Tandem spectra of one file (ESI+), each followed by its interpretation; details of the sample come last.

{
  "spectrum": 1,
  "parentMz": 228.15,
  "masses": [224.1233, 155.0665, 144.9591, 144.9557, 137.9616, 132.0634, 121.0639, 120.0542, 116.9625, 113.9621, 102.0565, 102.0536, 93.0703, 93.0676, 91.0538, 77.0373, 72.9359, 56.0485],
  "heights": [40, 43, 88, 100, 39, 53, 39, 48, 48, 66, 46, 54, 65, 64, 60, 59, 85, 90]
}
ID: Low-mass fragments fit 93.0703 C7H9+, 91.0538 C7H7+. Formula: undetermined. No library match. Observed at 5.0 min.

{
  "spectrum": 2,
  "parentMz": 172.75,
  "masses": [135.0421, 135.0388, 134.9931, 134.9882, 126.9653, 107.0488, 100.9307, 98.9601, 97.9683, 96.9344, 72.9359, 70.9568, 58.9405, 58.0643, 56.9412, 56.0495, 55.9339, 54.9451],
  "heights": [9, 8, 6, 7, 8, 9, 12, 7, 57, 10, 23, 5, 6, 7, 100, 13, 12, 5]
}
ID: Likely inorganic or metal-containing ion. A better scan would help confirm this. (p = 0.78). Observed at 5.0 min.

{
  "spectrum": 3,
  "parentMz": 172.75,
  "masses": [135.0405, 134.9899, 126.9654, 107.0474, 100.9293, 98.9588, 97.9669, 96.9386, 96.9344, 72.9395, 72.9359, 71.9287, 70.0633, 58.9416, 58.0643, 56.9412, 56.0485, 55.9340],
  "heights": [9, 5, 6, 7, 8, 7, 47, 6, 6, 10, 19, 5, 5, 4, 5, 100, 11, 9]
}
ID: Likely inorganic or metal-containing ion. A better scan would help confirm this. (p = 0.78). Observed at 5.0 min.

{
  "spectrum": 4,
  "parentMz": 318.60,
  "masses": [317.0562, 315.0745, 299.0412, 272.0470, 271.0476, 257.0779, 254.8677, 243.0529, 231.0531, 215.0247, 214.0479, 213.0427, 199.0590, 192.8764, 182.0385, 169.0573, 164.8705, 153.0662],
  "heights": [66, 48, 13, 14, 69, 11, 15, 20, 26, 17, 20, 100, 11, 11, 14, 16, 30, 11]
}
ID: Formula: undetermined. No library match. Observed at 5.0 min.

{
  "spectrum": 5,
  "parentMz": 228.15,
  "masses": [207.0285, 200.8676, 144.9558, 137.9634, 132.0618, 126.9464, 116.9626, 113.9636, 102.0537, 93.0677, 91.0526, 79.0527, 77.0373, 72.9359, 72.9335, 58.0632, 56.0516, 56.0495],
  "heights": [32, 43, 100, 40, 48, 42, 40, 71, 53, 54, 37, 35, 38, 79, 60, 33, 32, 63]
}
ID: Low-mass fragments fit 56.0495 C3H6N+. Formula: undetermined. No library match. Observed at 5.0 min.

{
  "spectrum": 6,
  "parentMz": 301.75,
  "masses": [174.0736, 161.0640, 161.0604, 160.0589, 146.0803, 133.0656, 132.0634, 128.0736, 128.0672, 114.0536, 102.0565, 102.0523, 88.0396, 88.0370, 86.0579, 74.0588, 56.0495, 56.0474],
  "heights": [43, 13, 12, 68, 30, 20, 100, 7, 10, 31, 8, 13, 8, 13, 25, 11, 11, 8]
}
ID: Low-mass fragments fit 88.0396 C3H6NO2+, 56.0495 C3H6N+. Formula: undetermined. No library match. Observed at 5.0 min.

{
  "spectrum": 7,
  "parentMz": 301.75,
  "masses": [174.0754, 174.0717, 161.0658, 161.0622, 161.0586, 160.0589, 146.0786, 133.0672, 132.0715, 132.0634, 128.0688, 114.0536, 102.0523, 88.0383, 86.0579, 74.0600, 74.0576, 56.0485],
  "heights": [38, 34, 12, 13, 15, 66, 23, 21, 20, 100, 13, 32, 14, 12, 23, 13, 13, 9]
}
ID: Low-mass fragments fit 74.0600 C3H8NO+. Formula: undetermined. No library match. Observed at 5.0 min.

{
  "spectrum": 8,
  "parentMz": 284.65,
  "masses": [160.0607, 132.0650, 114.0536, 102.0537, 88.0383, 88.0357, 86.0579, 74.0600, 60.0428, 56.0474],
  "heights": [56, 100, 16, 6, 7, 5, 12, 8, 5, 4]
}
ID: Low-mass fragments fit 74.0600 C3H8NO+. Formula: undetermined. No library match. Observed at 5.0 min.

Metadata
Study organism: Water
Preparation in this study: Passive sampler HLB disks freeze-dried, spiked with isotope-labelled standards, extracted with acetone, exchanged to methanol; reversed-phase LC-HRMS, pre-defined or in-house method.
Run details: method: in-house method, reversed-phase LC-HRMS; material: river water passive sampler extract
